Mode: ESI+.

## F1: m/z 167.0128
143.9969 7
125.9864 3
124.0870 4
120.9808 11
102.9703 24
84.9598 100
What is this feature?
Reads as inorganic or metal-containing ion. Elutes at 185 s.

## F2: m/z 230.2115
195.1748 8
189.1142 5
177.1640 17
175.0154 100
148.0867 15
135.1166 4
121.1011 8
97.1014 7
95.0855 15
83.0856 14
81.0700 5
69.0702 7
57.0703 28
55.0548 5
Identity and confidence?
Ion formula C13H28NO2+; adduct and structure open. Elutes at 187 s.

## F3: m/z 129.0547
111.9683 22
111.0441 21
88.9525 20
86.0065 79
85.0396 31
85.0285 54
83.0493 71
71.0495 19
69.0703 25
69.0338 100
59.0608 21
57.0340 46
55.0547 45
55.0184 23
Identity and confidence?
Mass differences fit H2O to 111.0441, CH2O2 to 83.0493, C2H4O2 to 69.0338, C2H2O3 to 55.0547. Fragments with one fitting formula: 111.0441 C6H7O2+, 85.0396 C3H5N2O+, 85.0285 C4H5O2+, 83.0493 C5H7O+, 71.0495 C4H7O+, 69.0703 C5H9+, 69.0338 C4H5O+, 59.0608 C2H7N2+, 57.0340 C3H5O+, 55.0547 C4H7+, 55.0184 C3H3O+. Elutes at 187 s.

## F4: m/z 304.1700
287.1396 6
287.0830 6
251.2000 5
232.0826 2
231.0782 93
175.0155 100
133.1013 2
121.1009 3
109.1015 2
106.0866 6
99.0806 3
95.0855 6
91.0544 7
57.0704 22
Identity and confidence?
Fragments with one fitting formula: 106.0866 C4H12NO2+, 95.0855 C7H11+, 91.0544 C7H7+, 57.0704 C4H9+. Elutes at 188 s.

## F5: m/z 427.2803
427.2807 84 C22H39N2O6+ (precursor)
380.2788 14
258.1704 15 C13H24NO4+ loss of C9H15NO2
159.1175 3
140.1433 22 C9H18N+
123.1171 31 C9H15+
115.0868 5 C5H11N2O+
107.0857 3
95.0855 3
89.0598 6
87.0440 4
84.0810 8 C5H10N+
81.0702 13 C6H9+
58.0656 100 C3H8N+
What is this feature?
Likely formula C22H38N2O6 ([M+H]+, ion C22H39N2O6+). Elutes at 191 s.

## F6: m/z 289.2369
247.1687 57
231.1386 100
135.1167 18 C10H15+ loss of C6H18O4
135.0806 43 C9H11O+ loss of C7H22O3
109.1013 18 C8H13+ loss of C8H20O4
107.0854 43 C8H11+ loss of C8H22O4
97.1012 18 C7H13+ loss of C9H20O4
95.0856 35 C7H11+ loss of C9H22O4
90.9766 46
83.0855 84 C6H11+
83.0493 40 C5H7O+
81.0700 18 C6H9+
69.0338 35 C4H5O+
55.0548 17 C4H7+
Best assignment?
Likely formula C16H32O4 ([M+H]+, ion C16H33O4+). This scan alone may not settle the call. Elutes at 192 s.

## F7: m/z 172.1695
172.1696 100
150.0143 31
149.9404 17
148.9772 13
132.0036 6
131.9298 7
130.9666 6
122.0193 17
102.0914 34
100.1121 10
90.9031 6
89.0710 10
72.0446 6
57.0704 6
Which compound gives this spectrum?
Likely formula C10H21NO ([M+H]+, ion C10H22NO+). Elutes at 195 s.

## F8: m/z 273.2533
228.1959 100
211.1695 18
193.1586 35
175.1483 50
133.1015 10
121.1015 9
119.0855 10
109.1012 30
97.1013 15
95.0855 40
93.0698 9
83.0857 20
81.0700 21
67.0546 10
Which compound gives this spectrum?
Formula candidates: C15H33N2O2+ (73% of fragment height). Mass differences fit C2H7N to 228.1959. Fragments with one fitting formula: 97.1013 C7H13+, 83.0857 C6H11+, 67.0546 C5H7+. Elutes at 197 s.

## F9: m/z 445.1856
237.1119 4
147.0441 72 C9H7O2+
135.0798 4 C9H11O+
133.0649 100 C9H9O+
129.0545 22 C6H9O3+
119.0854 12 C9H11+
111.0440 13 C6H7O2+
107.0855 3
99.0440 4
95.0853 4
83.0494 12 C5H7O+
81.0336 11 C5H5O+
69.0338 17 C4H5O+
57.0339 4
Which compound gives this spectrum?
Ion formula C24H29O8+; adduct and structure open. This scan alone may not settle the call. Elutes at 198 s.

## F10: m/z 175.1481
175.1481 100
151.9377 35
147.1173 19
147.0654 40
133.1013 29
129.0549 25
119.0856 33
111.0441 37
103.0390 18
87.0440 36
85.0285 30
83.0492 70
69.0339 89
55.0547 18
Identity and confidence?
Best ion formula, uncertain: C13H19+. Possibly formed in the source. Much of the strong signal is not assigned to this ion. Elutes at 199 s.

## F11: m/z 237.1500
237.1486 100 C14H21O3+ (precursor)
195.1378 64 C12H19O2+ loss of C2H2O
179.1063 69 C11H15O2+ loss of C3H6O
178.1223 54
177.1276 39 C12H17O+ loss of C2H4O2
149.1321 37 C11H17+ loss of C3H4O3
137.0961 25 C9H13O+ loss of C5H8O2
133.1013 28 C10H13+ loss of C4H8O3
121.1012 31 C9H13+ loss of C5H8O3
111.0444 31 C6H7O2+ loss of C8H14O
109.1015 32 C8H13+ loss of C6H8O3
107.0856 30 C8H11+ loss of C6H10O3
83.0857 37 C6H11+ loss of C8H10O3
83.0493 29 C5H7O+ loss of C9H14O2
Best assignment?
Likely formula C14H20O3 ([M+H]+, ion C14H21O3+). Elutes at 199 s.

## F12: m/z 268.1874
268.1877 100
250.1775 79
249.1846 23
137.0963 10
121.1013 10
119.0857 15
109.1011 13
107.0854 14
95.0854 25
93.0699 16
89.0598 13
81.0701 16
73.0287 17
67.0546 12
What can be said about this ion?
Formula candidates: C13H27NNaO3+ (90% of fragment height). Mass differences fit H2O to 250.1775. Fragments with one fitting formula: 89.0598 C4H9O2+, 73.0287 C3H5O2+, 67.0546 C5H7+. Often a marker: 89.0598 (polyethylene glycol unit); isomers are possible. Elutes at 199 s.

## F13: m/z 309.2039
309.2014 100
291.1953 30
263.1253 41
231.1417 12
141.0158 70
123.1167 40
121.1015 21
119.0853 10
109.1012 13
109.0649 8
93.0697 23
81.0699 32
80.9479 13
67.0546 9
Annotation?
Fragments with one fitting formula: 123.1167 C9H15+, 119.0853 C9H11+, 109.1012 C8H13+, 109.0649 C7H9O+, 93.0697 C7H9+, 81.0699 C6H9+, 67.0546 C5H7+. Elutes at 200 s.

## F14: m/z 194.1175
194.1175 100 C11H16NO2+ (precursor)
175.1481 2
136.0478 2
135.0440 55 C8H7O2+ loss of C3H9N
107.0490 3 C7H7O+ loss of C4H9NO
95.0856 1
89.0597 5
81.0702 1
58.0656 18 C3H8N+ loss of C8H8O2
What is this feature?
Likely formula C11H16NO2 ([M]+, ion C11H16NO2+). Elutes at 201 s.
Possible structures for C11H16NO2 [M]+ (probability): 57% (4-carboxyphenyl)methyl-trimethylazanium, C[N+](C)(C)Cc1ccc(C(=O)O)cc1; 6% (3-carboxyphenyl)methyl-trimethylazanium, C[N+](C)(C)Cc1cccc(C(=O)O)c1; 37% not listed

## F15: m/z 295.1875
295.1881 100 C15H28NaO4+ (precursor)
277.2154 4
255.1597 8
195.1388 14 C12H19O2+ loss of C3H9NaO2
151.1116 5 C10H15O+ loss of C5H13NaO3
149.1328 4 C11H17+ loss of C4H11NaO4
123.1171 4 C9H15+ loss of C6H13NaO4
121.1017 4 C9H13+ loss of C6H15NaO4
109.1012 4 C8H13+ loss of C7H15NaO4
107.0853 8 C8H11+ loss of C7H17NaO4
95.0856 14 C7H11+
93.0697 8 C7H9+
83.0860 4 C6H11+
81.0700 5 C6H9+
Identity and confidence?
Likely formula C15H28O4 ([M+Na]+, ion C15H28NaO4+). Another ion of the same compound would help confirm this. Elutes at 203 s.

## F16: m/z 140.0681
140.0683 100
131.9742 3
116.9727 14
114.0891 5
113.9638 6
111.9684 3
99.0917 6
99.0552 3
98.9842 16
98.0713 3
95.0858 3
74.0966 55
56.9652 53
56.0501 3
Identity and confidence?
Fragments with one fitting formula: 98.0713 C4H8N3+. Elutes at 204 s.

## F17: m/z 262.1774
262.1776 100 C14H25NNaO2+ (precursor)
245.1539 3
207.1013 6
203.1428 5 C14H19O+ loss of H6NNaO
189.0909 6
161.0960 5 C11H13O+ loss of C3H12NNaO
147.0802 4
135.1167 2 C10H15+ loss of C4H10NNaO2
135.0806 2 C9H11O+ loss of C5H14NNaO
133.1014 2 C10H13+ loss of C4H12NNaO2
119.0852 3 C9H11+ loss of C5H14NNaO2
107.0855 2 C8H11+ loss of C6H14NNaO2
95.0856 3 C7H11+ loss of C7H14NNaO2
81.0702 4 C6H9+ loss of C8H16NNaO2
What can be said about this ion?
Ion formula C14H25NNaO2+; adduct and structure open. Another ion of the same compound would help confirm this. Elutes at 204 s.

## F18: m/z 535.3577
535.3586 100 C25H48N6NaO5+ (precursor)
449.3187 13
382.0397 2
333.1903 9 C15H26N4NaO3+
308.2132 3
307.2096 91
213.1232 2
196.9698 2
177.1124 2
133.0865 3
89.0596 14
87.0437 2
73.0288 2
59.0497 3
Best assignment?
Likely formula C25H48N6O5 ([M+Na]+, ion C25H48N6NaO5+). Elutes at 206 s.
Possible structures for C25H48N6O5 [M+Na]+ (probability): 14% CC(C)OC(=O)NCCCCCCNC(=O)NCCCCCCNC(=O)NCCCCCCN=C=O (in silico); 86% not listed

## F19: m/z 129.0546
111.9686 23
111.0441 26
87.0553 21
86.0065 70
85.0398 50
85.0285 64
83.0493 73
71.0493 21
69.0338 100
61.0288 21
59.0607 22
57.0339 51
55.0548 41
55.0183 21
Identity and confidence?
Mass differences fit H2O to 111.0441, CH2O2 to 83.0493, C2H4O2 to 69.0338, C2H2O3 to 55.0548. Fragments with one fitting formula: 111.0441 C6H7O2+, 87.0553 C3H7N2O+, 85.0398 C3H5N2O+, 85.0285 C4H5O2+, 83.0493 C5H7O+, 71.0493 C4H7O+, 69.0338 C4H5O+, 61.0288 C2H5O2+, 59.0607 C2H7N2+, 57.0339 C3H5O+, 55.0548 C4H7+, 55.0183 C3H3O+. Elutes at 208 s.

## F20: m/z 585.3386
585.3401 14 C29H49N2O10+ (precursor)
371.2178 14 C18H31N2O6+
324.2172 6 C18H30NO4+
242.1387 3
217.1267 5
216.1232 100 C10H18NO4+
202.1070 9 C9H16NO4+
159.0654 23 C7H11O4+
123.1168 24 C9H15+
115.0389 5 C5H7O3+
102.0914 7 C5H12NO+
84.0808 7 C5H10N+
81.0701 12 C6H9+
What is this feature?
Best ion formula, uncertain: C29H49N2O10+. Elutes at 208 s.

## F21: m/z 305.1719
305.1728 100 C16H26NaO4+ (precursor)
284.0383 3
212.2374 6
114.0632 12
113.0598 79 C6H9O2+ loss of C10H17NaO2
111.1175 3
107.0856 4 C8H11+ loss of C8H15NaO4
97.0653 3
95.0855 4 C7H11+
91.0541 17 C7H7+
81.0700 4 C6H9+
69.0340 3
58.0658 3
55.0549 3
What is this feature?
Likely formula C16H26O4 ([M+Na]+, ion C16H26NaO4+). Another ion of the same compound would help confirm this. Elutes at 208 s.

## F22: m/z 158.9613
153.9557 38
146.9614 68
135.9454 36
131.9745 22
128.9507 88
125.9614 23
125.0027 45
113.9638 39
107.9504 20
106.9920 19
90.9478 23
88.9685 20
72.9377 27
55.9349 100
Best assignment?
Reads as inorganic or metal-containing ion. Elutes at 208 s.

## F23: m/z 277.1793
277.1782 35 C17H25O3+ (precursor)
258.2693 15
161.0969 5 C11H13O+ loss of C6H12O2
137.0598 100 C8H9O2+ loss of C9H16O
135.1165 11 C10H15+ loss of C7H10O3
121.1017 12 C9H13+ loss of C8H12O3
111.0441 6 C6H7O2+ loss of C11H18O
109.1011 13 C8H13+ loss of C9H12O3
109.0648 6 C7H9O+ loss of C10H16O2
107.0849 7 C8H11+ loss of C9H14O3
95.0856 6 C7H11+ loss of C10H14O3
88.0757 12
81.0701 14 C6H9+ loss of C11H16O3
57.0703 11 C4H9+
What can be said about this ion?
Best ion formula, uncertain: C17H25O3+. This scan alone may not settle the call. Elutes at 210 s.

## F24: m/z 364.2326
297.2422 21
279.2314 100
261.2213 23
123.1169 21 C9H15+
121.1014 15 C9H13+
115.0754 55 C6H11O2+
109.1012 36 C8H13+
101.0597 25 C5H9O2+
99.0441 18 C5H7O2+
95.0856 50 C7H11+
93.0700 16 C7H9+
83.0493 47 C5H7O+
81.0700 41 C6H9+
67.0546 15 C5H7+
What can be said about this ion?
Likely formula C17H30O7 ([M+NH4]+, ion C17H34NO7+). This scan alone may not settle the call. Elutes at 210 s.

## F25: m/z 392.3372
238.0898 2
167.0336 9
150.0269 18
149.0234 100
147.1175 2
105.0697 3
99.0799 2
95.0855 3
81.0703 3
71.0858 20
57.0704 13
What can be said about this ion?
Fragments with one fitting formula: 71.0858 C5H11+, 57.0704 C4H9+. Elutes at 212 s.

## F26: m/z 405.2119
219.1233 7 C10H19O5+ loss of C9H14O4
201.1127 7 C10H17O4+
187.0975 6 C9H15O4+
169.0860 20 C9H13O3+
155.0708 8 C8H11O3+
119.0704 19 C5H11O3+
115.0755 25 C6H11O2+
105.0550 5 C4H9O3+
101.0598 74 C5H9O2+
87.0442 27 C4H7O2+
83.0493 100 C5H7O+
69.0338 82 C4H5O+
59.0496 16 C3H7O+
55.0547 12 C4H7+
Best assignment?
Best ion formula, uncertain: C19H33O9+. Elutes at 214 s.

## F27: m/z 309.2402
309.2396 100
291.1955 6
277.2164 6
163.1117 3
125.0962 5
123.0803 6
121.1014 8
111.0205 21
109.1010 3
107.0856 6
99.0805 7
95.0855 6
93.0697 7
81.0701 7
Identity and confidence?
Fragments with one fitting formula: 109.1010 C8H13+, 107.0856 C8H11+, 99.0805 C6H11O+, 95.0855 C7H11+, 93.0697 C7H9+, 81.0701 C6H9+. Elutes at 214 s.

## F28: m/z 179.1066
179.1066 100 C11H15O2+ (precursor)
155.9748 4
151.0755 29 C9H11O2+ loss of C2H4
133.1010 3 C10H13+ loss of CH2O2
133.0646 3
119.0493 22 C8H7O+ loss of C3H8O
116.0016 3
105.0701 3 C8H9+ loss of C3H6O2
97.9914 4
91.0541 10 C7H7+ loss of C4H8O2
73.0287 44 C3H5O2+ loss of C8H10
58.0655 8
57.0340 78 C3H5O+ loss of C8H10O
56.9652 17
What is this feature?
Likely formula C11H14O2 ([M+H]+, ion C11H15O2+). Elutes at 216 s.
Possible structures for C11H14O2 [M+H]+ (probability): 10% 1-(4-ethoxyphenyl)propan-1-one, CCOc1ccc(C(=O)CC)cc1; 90% not listed

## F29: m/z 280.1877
280.1873 100 C14H27NNaO3+ (precursor)
267.1594 11
137.0597 33 C8H9O2+ loss of C6H18NNaO
135.1170 6 C10H15+ loss of C4H12NNaO3
133.1016 10 C10H13+ loss of C4H14NNaO3
121.1012 16 C9H13+ loss of C5H14NNaO3
111.0442 5 C6H7O2+ loss of C8H20NNaO
109.1014 11 C8H13+ loss of C6H14NNaO3
107.0856 10 C8H11+ loss of C6H16NNaO3
95.0856 23 C7H11+ loss of C7H16NNaO3
93.0699 11 C7H9+ loss of C7H18NNaO3
83.0857 5 C6H11+ loss of C8H16NNaO3
81.0701 17 C6H9+ loss of C8H18NNaO3
67.0546 14 C5H7+
Annotation?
Best ion formula, uncertain: C14H27NNaO3+. Another ion of the same compound would help confirm this. Elutes at 216 s.

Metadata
Source given for the study: environmental samples
Instrument: Q Exactive
Preparation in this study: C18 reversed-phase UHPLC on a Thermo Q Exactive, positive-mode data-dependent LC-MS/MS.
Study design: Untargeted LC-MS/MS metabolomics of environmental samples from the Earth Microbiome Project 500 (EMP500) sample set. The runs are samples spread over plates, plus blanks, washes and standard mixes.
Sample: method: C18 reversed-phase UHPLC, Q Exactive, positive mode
Dataset: EMP 500 Metabolomics
Repository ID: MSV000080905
